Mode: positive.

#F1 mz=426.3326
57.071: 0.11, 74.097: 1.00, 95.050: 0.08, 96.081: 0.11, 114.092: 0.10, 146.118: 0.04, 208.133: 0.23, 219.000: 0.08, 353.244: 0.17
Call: Formula candidates: C23H44N3O4+, score 0.67. If right, neutral C23H43N3O4, [M+H]+. Under C23H44N3O4+: main product ions: 353.244 C19H33N2O4+, 208.133 C12H18NO2+, 114.092 C6H12NO+, 96.081 C6H10N+, 95.050 C6H7O+, 74.097 C4H12N+, 57.071 C4H9+. It comes off at 398 s.

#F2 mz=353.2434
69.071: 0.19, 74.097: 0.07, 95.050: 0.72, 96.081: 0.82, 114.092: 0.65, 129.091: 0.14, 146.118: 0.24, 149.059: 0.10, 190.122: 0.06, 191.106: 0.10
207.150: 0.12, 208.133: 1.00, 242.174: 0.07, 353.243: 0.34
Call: Ion C19H33N2O4+, likely [M+H]+ of C19H32N2O4; structure open. (p = 0.84). It comes off at 398 s.
Annotated peaks: 69.071 = C5H9+; 74.097 = C4H12N+; 95.050 = C6H7O+; 96.081 = C6H10N+; 114.092 = C6H12NO+; 129.091 = C7H13O2+; 146.118 = C7H16NO2+; 149.059 = C9H9O2+; 207.150 = C12H19N2O+; 208.133 = C12H18NO2+; 353.243 = precursor

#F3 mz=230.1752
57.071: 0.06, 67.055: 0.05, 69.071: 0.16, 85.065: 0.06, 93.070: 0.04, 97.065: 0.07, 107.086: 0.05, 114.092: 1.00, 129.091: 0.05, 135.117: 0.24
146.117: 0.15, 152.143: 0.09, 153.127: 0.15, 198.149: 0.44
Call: Ion C12H24NO3+, likely [M+H]+ of C12H23NO3; structure open. (p = 0.87). It comes off at 405 s.
Annotated peaks: 57.071 = C4H9+; 67.055 = C5H7+; 69.071 = C5H9+; 85.065 = C5H9O+; 93.070 = C7H9+; 97.065 = C6H9O+; 107.086 = C8H11+; 114.092 = C6H12NO+; 129.091 = C7H13O2+; 135.117 = C10H15+ (C2H9NO3 lost); 146.117 = C7H16NO2+ (C5H8O lost); 152.143 = C10H18N+ (C2H6O3 lost); 153.127 = C10H17O+ (C2H7NO2 lost); 198.149 = C11H20NO2+ (CH4O lost)

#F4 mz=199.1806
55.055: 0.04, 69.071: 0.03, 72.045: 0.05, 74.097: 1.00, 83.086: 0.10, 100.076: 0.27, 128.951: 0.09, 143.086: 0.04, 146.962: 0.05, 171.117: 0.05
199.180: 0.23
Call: Ion C11H23N2O+, likely [M+H]+ of C11H22N2O; structure open. A better scan would help confirm this. (p = 0.91). It comes off at 405 s.
Candidates for C11H22N2O [M+H]+, with the chance of each: 3-cyclohexyl-1,1-diethylurea, CCN(CC)C(=O)NC1CCCCC1 41%; none of these 59%
Annotated peaks: 55.055 = C4H7+; 72.045 = C3H6NO+; 74.097 = C4H12N+; 83.086 = C6H11+; 100.076 = C5H10NO+ (C6H13N lost); 199.180 = precursor

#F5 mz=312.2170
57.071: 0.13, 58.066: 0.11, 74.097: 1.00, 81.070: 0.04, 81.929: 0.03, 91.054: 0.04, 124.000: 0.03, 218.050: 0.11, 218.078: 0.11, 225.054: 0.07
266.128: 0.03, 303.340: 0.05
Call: The ion is C17H30NO4+. A better scan would help confirm this. (p = 0.98). It comes off at 406 s.
Candidates for C17H26O4 [M+NH4]+, with the chance of each: Embelin, CCCCCCCCCCCC1=C(O)C(=O)C=C(O)C1=O 29%; none of these 71%
Annotated peaks: 57.071 = C4H9+; 58.066 = C3H8N+; 74.097 = C4H12N+

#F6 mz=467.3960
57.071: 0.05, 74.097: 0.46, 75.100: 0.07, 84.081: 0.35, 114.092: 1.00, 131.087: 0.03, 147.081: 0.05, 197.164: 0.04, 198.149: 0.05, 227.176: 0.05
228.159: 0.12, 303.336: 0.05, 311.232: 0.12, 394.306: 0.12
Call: By mass alone: 114.092 C6H12NO+, 84.081 C5H10N+, 74.097 C4H12N+. Formula candidates: C26H51N4O3+, score 0.26. It comes off at 416 s.

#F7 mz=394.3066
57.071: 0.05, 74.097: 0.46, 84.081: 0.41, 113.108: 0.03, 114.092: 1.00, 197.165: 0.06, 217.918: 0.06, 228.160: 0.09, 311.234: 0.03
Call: Formula candidates: C22H40N3O3+, score 0.72. If right, neutral C22H39N3O3, [M+H]+. Under C22H40N3O3+: assigned ions: 228.160 C12H22NO3+, 197.165 C11H21N2O+, 114.092 C6H12NO+, 84.081 C5H10N+, 74.097 C4H12N+, 57.071 C4H9+. It comes off at 416 s.

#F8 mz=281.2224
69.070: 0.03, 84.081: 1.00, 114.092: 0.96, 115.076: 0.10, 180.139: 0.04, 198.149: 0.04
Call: Tentative composition C16H29N2O2+. (p = 0.77). It comes off at 418 s.
Annotated peaks: 84.081 = C5H10N+; 114.092 = C6H12NO+; 115.076 = C6H11O2+; 198.149 = C11H20NO2+ (C5H9N lost)

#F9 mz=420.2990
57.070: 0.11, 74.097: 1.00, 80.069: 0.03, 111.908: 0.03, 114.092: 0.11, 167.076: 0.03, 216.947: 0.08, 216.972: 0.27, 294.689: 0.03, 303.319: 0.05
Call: By mass alone: 114.092 C6H12NO+, 74.097 C4H12N+, 57.070 C4H9+. It comes off at 443 s.

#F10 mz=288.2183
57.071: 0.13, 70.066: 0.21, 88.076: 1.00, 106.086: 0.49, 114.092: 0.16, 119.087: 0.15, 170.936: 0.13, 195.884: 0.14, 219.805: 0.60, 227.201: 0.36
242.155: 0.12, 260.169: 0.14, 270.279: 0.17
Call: Tentative composition C15H30NO4+. (p = 0.57). It comes off at 454 s.
Annotated peaks: 57.071 = C4H9+; 70.066 = C4H8N+; 88.076 = C4H10NO+; 106.086 = C4H12NO2+; 114.092 = C6H12NO+; 227.201 = C14H27O2+ (CH3NO2 lost)

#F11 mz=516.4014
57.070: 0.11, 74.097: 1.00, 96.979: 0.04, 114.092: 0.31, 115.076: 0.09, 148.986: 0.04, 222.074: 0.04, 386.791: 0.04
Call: By mass alone: 115.076 C6H11O2+, 114.092 C6H12NO+, 74.097 C4H12N+, 57.070 C4H9+. It comes off at 454 s.

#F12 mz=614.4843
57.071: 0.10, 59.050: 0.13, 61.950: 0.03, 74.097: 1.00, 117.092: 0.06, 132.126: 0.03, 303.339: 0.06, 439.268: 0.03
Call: By mass alone: 117.092 C6H13O2+, 74.097 C4H12N+. It comes off at 456 s.

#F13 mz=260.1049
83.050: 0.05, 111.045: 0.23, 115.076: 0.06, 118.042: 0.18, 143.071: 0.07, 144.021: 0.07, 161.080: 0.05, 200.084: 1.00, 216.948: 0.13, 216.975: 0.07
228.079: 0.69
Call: Neutral losses: CH4O to 228.079, C2H4O2 to 200.084. By mass alone: 143.071 C7H11O3+, 115.076 C6H11O2+, 111.045 C6H7O2+. Formula candidates: C11H19NO4P+, score 0.39; C12H19ClNO3+, score 0.11. It comes off at 461 s.

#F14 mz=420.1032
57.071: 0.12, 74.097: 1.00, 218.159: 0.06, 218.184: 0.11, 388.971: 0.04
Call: By mass alone: 74.097 C4H12N+. Formula candidates: C24H20Cl2N3+, score 0.14. It comes off at 466 s.

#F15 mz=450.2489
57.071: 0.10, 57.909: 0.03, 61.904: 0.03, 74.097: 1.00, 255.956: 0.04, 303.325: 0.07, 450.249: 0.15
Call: By mass alone: 74.097 C4H12N+, 57.071 C4H9+. Formula candidates: C24H36NO7+, score 0.59. It comes off at 467 s.

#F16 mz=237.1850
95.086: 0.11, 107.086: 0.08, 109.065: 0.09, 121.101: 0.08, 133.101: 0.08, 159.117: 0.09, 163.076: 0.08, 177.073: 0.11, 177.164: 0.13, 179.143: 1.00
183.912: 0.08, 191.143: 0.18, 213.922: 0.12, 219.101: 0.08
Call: Ion C15H25O2+, likely [M+H]+ of C15H24O2; structure open. (p = 0.83). It comes off at 476 s.
Annotated peaks: 95.086 = C7H11+; 107.086 = C8H11+; 109.065 = C7H9O+; 121.101 = C9H13+; 133.101 = C10H13+; 159.117 = C12H15+ (C3H10O2 lost); 177.164 = C13H21+ (C2H4O2 lost); 179.143 = C12H19O+ (C3H6O lost); 191.143 = C13H19O+ (C2H6O lost)

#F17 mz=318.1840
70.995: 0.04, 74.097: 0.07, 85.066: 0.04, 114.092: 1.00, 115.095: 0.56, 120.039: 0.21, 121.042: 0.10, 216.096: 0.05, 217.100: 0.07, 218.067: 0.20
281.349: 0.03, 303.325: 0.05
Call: By mass alone: 114.092 C6H12NO+, 74.097 C4H12N+. It comes off at 480 s.

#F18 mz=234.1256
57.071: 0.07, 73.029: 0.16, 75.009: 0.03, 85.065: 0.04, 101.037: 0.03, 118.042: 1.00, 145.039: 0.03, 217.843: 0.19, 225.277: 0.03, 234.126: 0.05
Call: By mass alone: 73.029 C3H5O2+, 57.071 C4H9+. Formula candidates: C11H21ClNO2+, score 0.12. It comes off at 488 s.

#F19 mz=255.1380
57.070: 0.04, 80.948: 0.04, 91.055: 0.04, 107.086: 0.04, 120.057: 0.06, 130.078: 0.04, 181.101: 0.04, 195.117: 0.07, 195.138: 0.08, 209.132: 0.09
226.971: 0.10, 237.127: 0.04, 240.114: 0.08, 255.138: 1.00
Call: The ion is C17H19O2+. (p = 0.99). It comes off at 489 s.
Annotated peaks: 57.070 = C4H9+; 91.055 = C7H7+; 107.086 = C8H11+; 120.057 = C8H8O+•; 130.078 = C10H10+•; 181.101 = C14H13+ (C3H6O2 lost); 195.117 = C15H15+ (C2H4O2 lost); 209.132 = C16H17+ (CH2O2 lost); 237.127 = C17H17O+ (H2O lost); 255.138 = precursor

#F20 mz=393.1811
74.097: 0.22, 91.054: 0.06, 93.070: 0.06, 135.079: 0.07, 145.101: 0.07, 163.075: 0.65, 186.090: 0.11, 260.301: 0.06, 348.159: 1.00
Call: By mass alone: 93.070 C7H9+, 91.054 C7H7+, 74.097 C4H12N+. It comes off at 498 s.

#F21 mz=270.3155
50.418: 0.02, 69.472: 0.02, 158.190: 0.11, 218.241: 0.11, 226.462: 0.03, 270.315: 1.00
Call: The ion is C18H40N+. A better scan would help confirm this. It comes off at 510 s.

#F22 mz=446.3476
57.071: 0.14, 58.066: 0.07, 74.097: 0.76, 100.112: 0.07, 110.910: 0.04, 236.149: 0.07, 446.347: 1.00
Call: Tentative composition C24H48NO6+. (p = 0.85). It comes off at 536 s.
Annotated peaks: 57.071 = C4H9+; 58.066 = C3H8N+; 74.097 = C4H12N+; 100.112 = C6H14N+; 236.149 = C10H22NO5+; 446.347 = precursor

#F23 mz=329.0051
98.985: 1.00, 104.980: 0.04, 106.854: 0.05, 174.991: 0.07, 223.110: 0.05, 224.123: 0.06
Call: Reads as inorganic or metal-containing ion. (p = 0.65). It comes off at 537 s.

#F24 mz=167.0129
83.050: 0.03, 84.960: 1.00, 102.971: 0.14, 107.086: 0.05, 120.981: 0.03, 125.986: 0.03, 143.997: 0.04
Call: Probably not a sample metabolite as such: calcium adduct ion, CaC5H7N2O2+. (p = 0.54). It comes off at 543 s.

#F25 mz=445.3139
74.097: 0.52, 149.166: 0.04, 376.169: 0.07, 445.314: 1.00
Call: The ion is C22H46NaO7+. This ion alone may not settle the call. It comes off at 574 s.

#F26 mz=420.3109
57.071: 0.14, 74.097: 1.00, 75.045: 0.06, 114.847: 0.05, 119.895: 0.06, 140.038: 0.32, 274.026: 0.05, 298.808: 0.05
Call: Tentative composition C25H42NO4+. (p = 0.57). It comes off at 582 s.
Annotated peaks: 57.071 = C4H9+; 74.097 = C4H12N+; 75.045 = C3H7O2+

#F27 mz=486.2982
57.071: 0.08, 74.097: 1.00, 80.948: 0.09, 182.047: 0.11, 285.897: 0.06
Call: By mass alone: 74.097 C4H12N+, 57.071 C4H9+. It comes off at 608 s.

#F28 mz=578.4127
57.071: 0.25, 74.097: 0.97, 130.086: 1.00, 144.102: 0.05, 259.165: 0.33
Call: By mass alone: 144.102 C7H14NO2+, 130.086 C6H12NO2+, 74.097 C4H12N+. It comes off at 624 s.

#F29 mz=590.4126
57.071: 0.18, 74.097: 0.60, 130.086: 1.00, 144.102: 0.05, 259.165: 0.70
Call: By mass alone: 144.102 C7H14NO2+, 130.086 C6H12NO2+, 74.097 C4H12N+. It comes off at 632 s.

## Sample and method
Source given for the study: environmental samples
Acquired on: Q Exactive
Preparation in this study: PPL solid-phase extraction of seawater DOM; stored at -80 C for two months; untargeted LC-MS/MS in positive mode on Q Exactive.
Setting: CTD cast seawater
Material: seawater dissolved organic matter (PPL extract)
Method: LC-MS/MS positive mode, Q Exactive
Project: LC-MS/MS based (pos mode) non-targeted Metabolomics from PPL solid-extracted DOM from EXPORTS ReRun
